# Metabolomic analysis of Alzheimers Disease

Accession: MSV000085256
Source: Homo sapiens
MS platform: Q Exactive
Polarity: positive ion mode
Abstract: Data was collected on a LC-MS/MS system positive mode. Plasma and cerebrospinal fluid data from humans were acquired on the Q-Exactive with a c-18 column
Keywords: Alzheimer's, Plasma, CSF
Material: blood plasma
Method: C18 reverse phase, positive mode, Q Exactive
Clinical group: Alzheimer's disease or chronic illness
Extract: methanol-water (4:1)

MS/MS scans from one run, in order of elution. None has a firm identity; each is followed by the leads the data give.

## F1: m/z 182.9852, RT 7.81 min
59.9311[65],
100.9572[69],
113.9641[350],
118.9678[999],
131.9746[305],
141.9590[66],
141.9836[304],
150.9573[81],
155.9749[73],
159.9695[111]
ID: Reads as inorganic or metal-containing ion.

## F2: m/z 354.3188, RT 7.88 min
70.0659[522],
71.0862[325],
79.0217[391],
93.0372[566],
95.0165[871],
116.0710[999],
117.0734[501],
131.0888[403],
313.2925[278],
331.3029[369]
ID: By mass alone: 116.0710 C5H10NO2+, 71.0862 C5H11+, 70.0659 C4H8N+. Often a marker: 70.0659 (proline immonium); isomers are possible. Formula: undetermined. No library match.

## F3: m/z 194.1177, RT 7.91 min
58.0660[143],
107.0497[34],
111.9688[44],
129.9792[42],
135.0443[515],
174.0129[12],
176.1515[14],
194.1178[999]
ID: [M]+ of C11H16NO2; best candidate, uncertain: (4-carboxyphenyl)methyl-trimethylazanium, C[N+](C)(C)Cc1ccc(C(=O)O)cc1.
Peak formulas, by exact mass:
58.0660 C3H8N+
107.0497 C7H7O+
135.0443 C8H7O2+
194.1178 C11H16NO2+ (precursor)
Candidates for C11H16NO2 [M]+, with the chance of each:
58% (4-carboxyphenyl)methyl-trimethylazanium, C[N+](C)(C)Cc1ccc(C(=O)O)cc1
6% (3-carboxyphenyl)methyl-trimethylazanium, C[N+](C)(C)Cc1cccc(C(=O)O)c1
36% something else

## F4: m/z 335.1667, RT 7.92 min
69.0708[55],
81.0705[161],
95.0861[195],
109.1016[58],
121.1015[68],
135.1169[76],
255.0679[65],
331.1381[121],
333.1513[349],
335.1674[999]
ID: By mass alone: 135.1169 C10H15+, 121.1015 C9H13+, 109.1016 C8H13+, 95.0861 C7H11+, 81.0705 C6H9+. Formula: undetermined. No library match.

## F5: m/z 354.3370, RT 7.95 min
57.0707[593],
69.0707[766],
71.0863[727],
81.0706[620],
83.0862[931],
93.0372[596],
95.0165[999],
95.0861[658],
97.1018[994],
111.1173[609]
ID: Tentative composition C22H44NO2+.
Peak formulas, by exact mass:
57.0707 C4H9+
69.0707 C5H9+
71.0863 C5H11+
81.0706 C6H9+
83.0862 C6H11+
95.0861 C7H11+
97.1018 C7H13+
111.1173 C8H15+

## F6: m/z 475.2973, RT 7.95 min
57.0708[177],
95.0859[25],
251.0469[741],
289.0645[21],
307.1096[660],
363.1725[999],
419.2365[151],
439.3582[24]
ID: [M+H]+ of C28H43O4P; best candidate, uncertain: bis(2,4-ditert-butylphenyl) hydrogen phosphate, CC(C)(C)c1ccc(OP(=O)(O)Oc2ccc(C(C)(C)C)cc2C(C)(C)C)c(C(C)(C)C)c1. Likely class: Organic phosphoric acids and derivatives.
Peak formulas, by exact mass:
57.0708 C4H9+
251.0469 C12H12O4P+
307.1096 C16H20O4P+
363.1725 C20H28O4P+
419.2365 C24H36O4P+
Candidates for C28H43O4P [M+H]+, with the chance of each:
59% bis(2,4-ditert-butylphenyl) hydrogen phosphate, CC(C)(C)c1ccc(OP(=O)(O)Oc2ccc(C(C)(C)C)cc2C(C)(C)C)c(C(C)(C)C)c1
41% something else

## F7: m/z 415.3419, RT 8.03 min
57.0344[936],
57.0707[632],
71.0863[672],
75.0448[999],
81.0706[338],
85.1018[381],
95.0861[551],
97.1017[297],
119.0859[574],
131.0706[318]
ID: Likely formula C24H46O5 ([M+H]+, ion C24H47O5+). Likely class: Glycerolipids.
Peak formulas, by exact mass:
57.0344 C3H5O+
57.0707 C4H9+
71.0863 C5H11+
75.0448 C3H7O2+
81.0706 C6H9+
85.1018 C6H13+
95.0861 C7H11+
97.1017 C7H13+
119.0859 C9H11+
131.0706 C6H11O3+
Candidates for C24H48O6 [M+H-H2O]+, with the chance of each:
11% 3-(2,3-Dihydroxypropoxy)-2-hydroxypropyl stearate, CCCCCCCCCCCCCCCCCC(=O)OCC(O)COCC(O)CO
3% [2-(2,3-dihydroxypropoxy)-3-hydroxypropyl] octadecanoate, CCCCCCCCCCCCCCCCCC(=O)OCC(CO)OCC(O)CO
86% something else

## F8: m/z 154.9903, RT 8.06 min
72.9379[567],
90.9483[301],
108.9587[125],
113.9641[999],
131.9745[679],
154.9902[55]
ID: Reads as inorganic or metal-containing ion.

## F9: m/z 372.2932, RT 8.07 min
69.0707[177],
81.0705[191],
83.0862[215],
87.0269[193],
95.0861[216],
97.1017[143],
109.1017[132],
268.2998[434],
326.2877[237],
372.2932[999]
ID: Likely formula C21H41NO2S ([M+H]+, ion C21H42NO2S+). Likely class: Carboxylic acids and derivatives.
Peak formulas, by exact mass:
69.0707 C5H9+
81.0705 C6H9+
83.0862 C6H11+
87.0269 C4H7S+
95.0861 C7H11+
97.1017 C7H13+
109.1017 C8H13+
326.2877 C20H40NS+
372.2932 C21H42NO2S+ (precursor)
Candidates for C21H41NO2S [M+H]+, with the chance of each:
20% CCCCCCCCCCCCCCCCCC1NC(C(=O)O)CS1 (in silico)
80% something else

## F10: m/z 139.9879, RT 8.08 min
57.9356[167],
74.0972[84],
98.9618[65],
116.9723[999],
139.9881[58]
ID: Reads as inorganic or metal-containing ion.

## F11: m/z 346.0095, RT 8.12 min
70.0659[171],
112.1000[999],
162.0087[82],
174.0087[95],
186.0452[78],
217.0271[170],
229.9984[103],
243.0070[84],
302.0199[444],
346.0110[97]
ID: Neutral losses: CO2 to 302.0199. By mass alone: 70.0659 C4H8N+. Often a marker: 70.0659 (proline immonium); isomers are possible. Formula: undetermined. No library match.

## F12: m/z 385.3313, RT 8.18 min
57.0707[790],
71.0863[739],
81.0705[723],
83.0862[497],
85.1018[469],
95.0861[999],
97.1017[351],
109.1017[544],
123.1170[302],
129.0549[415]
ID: Likely formula C23H44O4 ([M+H]+, ion C23H45O4+). Likely class: Fatty Acyls.
Peak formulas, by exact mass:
57.0707 C4H9+
71.0863 C5H11+
81.0705 C6H9+
83.0862 C6H11+
85.1018 C6H13+
95.0861 C7H11+
97.1017 C7H13+
109.1017 C8H13+
123.1170 C9H15+
129.0549 C6H9O3+
Candidates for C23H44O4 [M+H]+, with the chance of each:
7% Tricosanedioic acid, O=C(O)CCCCCCCCCCCCCCCCCCCCCC(=O)O
93% something else

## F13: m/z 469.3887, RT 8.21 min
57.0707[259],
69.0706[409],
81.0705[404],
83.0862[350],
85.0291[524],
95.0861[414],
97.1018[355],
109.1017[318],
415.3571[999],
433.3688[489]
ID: Tentative composition C28H53O5+. This ion alone may not settle the call.
Peak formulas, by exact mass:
57.0707 C4H9+
69.0706 C5H9+
81.0705 C6H9+
83.0862 C6H11+
85.0291 C4H5O2+
95.0861 C7H11+
97.1018 C7H13+
109.1017 C8H13+
433.3688 C28H49O3+

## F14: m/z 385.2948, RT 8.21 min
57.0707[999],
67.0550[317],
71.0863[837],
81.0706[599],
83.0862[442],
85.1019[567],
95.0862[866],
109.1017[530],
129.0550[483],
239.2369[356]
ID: Composition C22H41O5+; not identified further.
Peak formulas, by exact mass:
57.0707 C4H9+
67.0550 C5H7+
71.0863 C5H11+
81.0706 C6H9+
83.0862 C6H11+
85.1019 C6H13+
95.0862 C7H11+
109.1017 C8H13+
129.0550 C6H9O3+
239.2369 C16H31O+
Candidates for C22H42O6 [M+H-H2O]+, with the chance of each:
30% Span 40, CCCCCCCCCCCCCCCC(=O)OCC(O)C1OCC(O)C1O
70% something else

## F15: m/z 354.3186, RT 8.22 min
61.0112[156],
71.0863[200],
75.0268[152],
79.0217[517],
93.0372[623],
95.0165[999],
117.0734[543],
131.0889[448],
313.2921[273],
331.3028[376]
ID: By mass alone: 71.0863 C5H11+. Formula: undetermined. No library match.

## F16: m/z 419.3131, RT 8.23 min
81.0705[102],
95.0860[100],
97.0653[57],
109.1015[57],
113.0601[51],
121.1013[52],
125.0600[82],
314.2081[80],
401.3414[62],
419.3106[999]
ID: By mass alone: 125.0600 C7H9O2+, 121.1013 C9H13+, 113.0601 C6H9O2+, 109.1015 C8H13+, 97.0653 C6H9O+, 95.0860 C7H11+, 81.0705 C6H9+. Tentative formulas, best first: C24H44NaO4+ (71% of fragment height). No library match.

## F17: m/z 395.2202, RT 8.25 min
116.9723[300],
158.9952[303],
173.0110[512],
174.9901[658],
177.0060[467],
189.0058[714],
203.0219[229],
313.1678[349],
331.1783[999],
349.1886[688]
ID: Formula: undetermined. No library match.

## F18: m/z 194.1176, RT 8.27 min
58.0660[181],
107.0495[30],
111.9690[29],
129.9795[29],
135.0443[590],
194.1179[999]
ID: [M]+ of C11H16NO2; best candidate, uncertain: (4-carboxyphenyl)methyl-trimethylazanium, C[N+](C)(C)Cc1ccc(C(=O)O)cc1.
Peak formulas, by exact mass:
58.0660 C3H8N+
107.0495 C7H7O+
135.0443 C8H7O2+
194.1179 C11H16NO2+ (precursor)
Candidates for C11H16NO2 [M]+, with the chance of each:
58% (4-carboxyphenyl)methyl-trimethylazanium, C[N+](C)(C)Cc1ccc(C(=O)O)cc1
6% (3-carboxyphenyl)methyl-trimethylazanium, C[N+](C)(C)Cc1cccc(C(=O)O)c1
36% something else

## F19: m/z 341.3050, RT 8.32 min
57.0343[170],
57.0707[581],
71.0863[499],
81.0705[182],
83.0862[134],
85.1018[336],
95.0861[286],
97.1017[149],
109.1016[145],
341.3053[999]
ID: Likely the lipid MG 18:0 (C21H42O4, [M+H-H2O]+).
Peak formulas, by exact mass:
57.0343 C3H5O+
57.0707 C4H9+
71.0863 C5H11+
81.0705 C6H9+
83.0862 C6H11+
85.1018 C6H13+
95.0861 C7H11+
97.1017 C7H13+
109.1016 C8H13+
341.3053 C21H41O3+ (precursor)

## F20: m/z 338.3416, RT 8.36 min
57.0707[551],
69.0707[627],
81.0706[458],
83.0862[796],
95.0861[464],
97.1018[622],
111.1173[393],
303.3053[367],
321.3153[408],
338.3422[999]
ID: Likely formula C22H43NO ([M+H]+, ion C22H44NO+). Likely class: Fatty Acyls.
Peak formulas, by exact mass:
57.0707 C4H9+
69.0707 C5H9+
81.0706 C6H9+
83.0862 C6H11+
95.0861 C7H11+
97.1018 C7H13+
111.1173 C8H15+
303.3053 C22H39+
321.3153 C22H41O+
338.3422 C22H44NO+ (precursor)

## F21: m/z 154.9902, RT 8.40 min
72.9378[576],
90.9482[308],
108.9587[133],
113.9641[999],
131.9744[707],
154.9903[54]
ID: Reads as inorganic or metal-containing ion.

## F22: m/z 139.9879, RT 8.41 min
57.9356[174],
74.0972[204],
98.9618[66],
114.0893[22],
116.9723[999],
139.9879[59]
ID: Reads as inorganic or metal-containing ion.

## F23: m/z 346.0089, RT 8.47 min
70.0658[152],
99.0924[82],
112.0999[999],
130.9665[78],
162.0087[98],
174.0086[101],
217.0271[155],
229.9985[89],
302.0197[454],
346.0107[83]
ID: Neutral losses: CO2 to 302.0197. By mass alone: 99.0924 C5H11N2+, 70.0658 C4H8N+. Often a marker: 70.0658 (proline immonium); isomers are possible. Formula: undetermined. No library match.

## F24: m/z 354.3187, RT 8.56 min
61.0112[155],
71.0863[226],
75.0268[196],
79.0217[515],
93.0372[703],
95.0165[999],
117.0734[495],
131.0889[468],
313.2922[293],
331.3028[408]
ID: By mass alone: 71.0863 C5H11+. Formula: undetermined. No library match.

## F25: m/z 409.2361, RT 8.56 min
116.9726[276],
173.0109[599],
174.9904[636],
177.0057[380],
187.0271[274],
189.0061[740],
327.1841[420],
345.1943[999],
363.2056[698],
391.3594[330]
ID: Reads as calcium adduct ion (CaC18H38N2O4Na+).

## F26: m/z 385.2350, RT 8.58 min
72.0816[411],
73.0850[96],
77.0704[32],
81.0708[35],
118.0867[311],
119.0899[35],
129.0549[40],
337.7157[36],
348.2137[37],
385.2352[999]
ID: Tentative composition C22H34NaO4+.

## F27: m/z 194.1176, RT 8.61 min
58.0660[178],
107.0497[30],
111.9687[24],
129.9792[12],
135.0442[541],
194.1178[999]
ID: [M]+ of C11H16NO2; best candidate, uncertain: (4-carboxyphenyl)methyl-trimethylazanium, C[N+](C)(C)Cc1ccc(C(=O)O)cc1.
Peak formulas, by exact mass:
58.0660 C3H8N+
107.0497 C7H7O+
135.0442 C8H7O2+
194.1178 C11H16NO2+ (precursor)
Candidates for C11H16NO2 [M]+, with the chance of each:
58% (4-carboxyphenyl)methyl-trimethylazanium, C[N+](C)(C)Cc1ccc(C(=O)O)cc1
6% (3-carboxyphenyl)methyl-trimethylazanium, C[N+](C)(C)Cc1cccc(C(=O)O)c1
36% something else

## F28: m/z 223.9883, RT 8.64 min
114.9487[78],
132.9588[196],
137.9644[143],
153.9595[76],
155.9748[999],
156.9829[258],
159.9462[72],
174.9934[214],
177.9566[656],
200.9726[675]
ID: Reads as inorganic or metal-containing ion.

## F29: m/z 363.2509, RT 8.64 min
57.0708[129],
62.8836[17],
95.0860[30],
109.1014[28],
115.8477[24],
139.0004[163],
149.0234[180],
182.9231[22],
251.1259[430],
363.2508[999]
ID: [M+Na]+ of C20H36O4; best candidate, uncertain: Bis(2-ethylhexyl), CCCCC(CC)COC(=O)C=CC(=O)OCC(CC)CCCC. Likely class: Fatty Acyls.
Peak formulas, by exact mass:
57.0708 C4H9+
95.0860 C7H11+
109.1014 C8H13+
139.0004 C4H4NaO4+
251.1259 C12H20NaO4+
363.2508 C20H36NaO4+ (precursor)
Candidates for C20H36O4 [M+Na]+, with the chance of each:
68% Bis(2-ethylhexyl), CCCCC(CC)COC(=O)C=CC(=O)OCC(CC)CCCC
11% 2-Butenedioic acid (2Z)-, dioctyl ester, CCCCCCCCOC(=O)C=CC(=O)OCCCCCCCC
8% bis(6-methylheptyl) (Z)-but-2-enedioate, CC(C)CCCCCOC(=O)C=CC(=O)OCCCCCC(C)C
13% something else

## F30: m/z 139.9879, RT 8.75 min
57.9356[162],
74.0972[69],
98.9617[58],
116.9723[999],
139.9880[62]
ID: Reads as inorganic or metal-containing ion.

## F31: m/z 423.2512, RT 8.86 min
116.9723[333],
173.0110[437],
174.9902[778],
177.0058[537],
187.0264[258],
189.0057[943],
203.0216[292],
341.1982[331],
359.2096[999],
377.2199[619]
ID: Formula: undetermined. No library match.

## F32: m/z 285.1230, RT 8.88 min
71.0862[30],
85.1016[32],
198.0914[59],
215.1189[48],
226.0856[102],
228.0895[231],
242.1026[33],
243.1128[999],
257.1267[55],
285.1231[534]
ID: Likely formula C16H16N2O3 ([M+H]+, ion C16H17N2O3+).
Peak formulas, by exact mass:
198.0914 C13H12NO+
215.1189 C13H15N2O+
228.0895 C13H12N2O2+•
243.1128 C14H15N2O2+
285.1231 C16H17N2O3+ (precursor)

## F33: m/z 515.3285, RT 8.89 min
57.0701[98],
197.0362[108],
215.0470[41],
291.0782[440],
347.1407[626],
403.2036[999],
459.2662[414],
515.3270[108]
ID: Likely formula C31H47O4P ([M+H]+, ion C31H48O4P+).
Peak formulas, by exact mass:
57.0701 C4H9+
197.0362 C9H10O3P+
215.0470 C9H12O4P+
291.0782 C15H16O4P+
347.1407 C19H24O4P+
403.2036 C23H32O4P+
459.2662 C27H40O4P+
515.3270 C31H48O4P+ (precursor)

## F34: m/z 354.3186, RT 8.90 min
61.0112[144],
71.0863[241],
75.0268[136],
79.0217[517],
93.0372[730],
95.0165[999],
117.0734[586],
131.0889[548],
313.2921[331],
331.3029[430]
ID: By mass alone: 71.0863 C5H11+. Formula: undetermined. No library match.
